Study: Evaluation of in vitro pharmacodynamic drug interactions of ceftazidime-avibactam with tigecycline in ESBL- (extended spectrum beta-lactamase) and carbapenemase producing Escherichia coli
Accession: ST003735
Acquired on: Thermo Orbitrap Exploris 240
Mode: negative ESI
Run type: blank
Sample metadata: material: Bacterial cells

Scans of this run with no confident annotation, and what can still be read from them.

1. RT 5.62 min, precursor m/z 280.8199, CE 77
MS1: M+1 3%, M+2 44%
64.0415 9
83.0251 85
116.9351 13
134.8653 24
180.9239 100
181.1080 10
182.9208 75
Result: Likely inorganic or metal-containing ion. Estimated probability 0.80.

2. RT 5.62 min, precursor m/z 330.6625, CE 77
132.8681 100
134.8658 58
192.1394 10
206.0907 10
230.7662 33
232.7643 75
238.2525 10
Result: Likely inorganic or metal-containing ion. Estimated probability 0.80.

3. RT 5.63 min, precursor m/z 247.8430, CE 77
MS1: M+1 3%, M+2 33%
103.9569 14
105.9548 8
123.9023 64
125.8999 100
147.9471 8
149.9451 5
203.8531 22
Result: Likely inorganic or metal-containing ion. Estimated probability 0.80.

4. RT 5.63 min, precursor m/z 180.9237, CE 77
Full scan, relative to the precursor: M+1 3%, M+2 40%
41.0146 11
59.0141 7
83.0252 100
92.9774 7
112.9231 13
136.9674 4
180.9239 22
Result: Formula: undetermined. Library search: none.

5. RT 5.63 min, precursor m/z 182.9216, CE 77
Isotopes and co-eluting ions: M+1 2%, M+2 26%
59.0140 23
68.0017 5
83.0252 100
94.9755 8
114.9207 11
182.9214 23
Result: Formula: undetermined. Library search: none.

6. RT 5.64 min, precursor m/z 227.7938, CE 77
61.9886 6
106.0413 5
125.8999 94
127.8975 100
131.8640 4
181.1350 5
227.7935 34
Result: Likely inorganic or metal-containing ion. Estimated probability 0.80.

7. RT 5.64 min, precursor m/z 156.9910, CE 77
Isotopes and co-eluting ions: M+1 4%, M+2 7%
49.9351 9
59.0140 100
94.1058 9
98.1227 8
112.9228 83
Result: Losses from the precursor: H3PO4 to 59.0140. Formula: undetermined. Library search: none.

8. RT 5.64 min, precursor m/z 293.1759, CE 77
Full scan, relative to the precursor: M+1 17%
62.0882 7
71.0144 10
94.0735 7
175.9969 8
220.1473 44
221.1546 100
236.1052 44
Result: Tentative formulas, best first: C17H25O4-, score 0.85. If C17H25O4-: fragment formulas: 221.1546 C14H21O2-, 71.0144 C3H3O2-. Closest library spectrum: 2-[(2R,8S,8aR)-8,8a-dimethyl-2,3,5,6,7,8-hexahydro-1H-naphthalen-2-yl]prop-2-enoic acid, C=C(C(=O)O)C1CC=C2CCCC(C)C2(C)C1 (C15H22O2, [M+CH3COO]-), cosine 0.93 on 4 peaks; too weak to name it.

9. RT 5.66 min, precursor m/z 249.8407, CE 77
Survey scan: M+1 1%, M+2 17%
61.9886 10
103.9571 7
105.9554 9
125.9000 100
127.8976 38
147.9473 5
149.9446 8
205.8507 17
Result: Likely inorganic or metal-containing ion. Estimated probability 0.80.

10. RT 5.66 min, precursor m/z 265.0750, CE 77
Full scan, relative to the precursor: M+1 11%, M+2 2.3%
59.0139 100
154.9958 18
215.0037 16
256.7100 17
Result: Tentative composition C10H17O6S-. Estimated probability 0.52.
Peak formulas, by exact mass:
  59.0139 = C2H3O2-

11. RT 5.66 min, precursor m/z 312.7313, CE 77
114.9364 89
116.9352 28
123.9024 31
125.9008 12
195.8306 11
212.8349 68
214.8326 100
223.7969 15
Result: Likely inorganic or metal-containing ion. Estimated probability 0.80.

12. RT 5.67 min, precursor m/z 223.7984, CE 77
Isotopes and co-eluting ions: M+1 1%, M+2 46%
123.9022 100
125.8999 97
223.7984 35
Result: Likely inorganic or metal-containing ion. This scan alone may not settle the call. Estimated probability 0.78.

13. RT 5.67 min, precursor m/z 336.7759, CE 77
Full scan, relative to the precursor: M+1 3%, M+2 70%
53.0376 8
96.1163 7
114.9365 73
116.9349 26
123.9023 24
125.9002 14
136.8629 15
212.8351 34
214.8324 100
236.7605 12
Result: Likely inorganic or metal-containing ion. Estimated probability 0.80.

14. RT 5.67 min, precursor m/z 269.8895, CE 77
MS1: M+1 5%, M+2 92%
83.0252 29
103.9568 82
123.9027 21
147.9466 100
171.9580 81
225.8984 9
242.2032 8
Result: Likely inorganic or metal-containing ion. Estimated probability 0.80.

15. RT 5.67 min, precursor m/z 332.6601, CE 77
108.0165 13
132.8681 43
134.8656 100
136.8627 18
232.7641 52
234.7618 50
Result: Likely inorganic or metal-containing ion. Estimated probability 0.80.

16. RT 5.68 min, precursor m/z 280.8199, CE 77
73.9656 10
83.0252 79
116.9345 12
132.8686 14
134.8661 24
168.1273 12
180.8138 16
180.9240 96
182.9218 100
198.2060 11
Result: Likely inorganic or metal-containing ion. Estimated probability 0.80.
